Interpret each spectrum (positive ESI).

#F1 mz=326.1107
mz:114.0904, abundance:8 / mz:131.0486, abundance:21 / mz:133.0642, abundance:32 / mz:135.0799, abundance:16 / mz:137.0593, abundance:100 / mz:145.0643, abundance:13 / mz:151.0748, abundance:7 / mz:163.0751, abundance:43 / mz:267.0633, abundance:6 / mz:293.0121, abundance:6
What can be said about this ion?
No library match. Ranked ion formulas (unconfirmed): C15H15F3N3O2+ (score 0.34, explains 71%). Small ions: 151.0748 C9H11O2+, 137.0593 C8H9O2+, 135.0799 C9H11O+. Observed at 553 s.

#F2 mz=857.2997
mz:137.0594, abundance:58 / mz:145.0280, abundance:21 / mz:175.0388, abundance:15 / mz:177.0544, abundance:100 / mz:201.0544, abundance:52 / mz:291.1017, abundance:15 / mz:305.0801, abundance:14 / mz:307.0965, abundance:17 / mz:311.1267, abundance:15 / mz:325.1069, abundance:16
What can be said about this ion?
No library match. No confident formula. Small ions: 137.0594 C8H9O2+. Observed at 570 s.

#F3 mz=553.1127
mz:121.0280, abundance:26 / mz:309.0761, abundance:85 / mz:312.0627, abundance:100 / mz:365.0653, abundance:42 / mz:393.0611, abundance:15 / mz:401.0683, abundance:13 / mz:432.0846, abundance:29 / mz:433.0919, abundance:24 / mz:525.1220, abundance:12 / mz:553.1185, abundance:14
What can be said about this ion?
Likely formula C31H20O10 ([M+H]+, ion C31H21O10+). Observed at 583 s.
Annotated peaks: 365.0653: C20H13O7+; 312.0627: C17H12O6+•; 121.0280: C7H5O2+

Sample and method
Organism: Sorghum bicolor
MS platform: Orbitrap Fusion
Study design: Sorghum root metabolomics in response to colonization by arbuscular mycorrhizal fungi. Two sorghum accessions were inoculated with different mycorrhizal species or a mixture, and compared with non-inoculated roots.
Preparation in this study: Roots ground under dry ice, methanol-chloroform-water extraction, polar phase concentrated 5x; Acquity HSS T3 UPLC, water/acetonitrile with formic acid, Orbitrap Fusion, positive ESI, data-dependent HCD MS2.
Material: root
Method: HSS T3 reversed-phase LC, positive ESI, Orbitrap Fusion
Strain: accession PI56
Study: Sorghum Root Metabolomics
MassIVE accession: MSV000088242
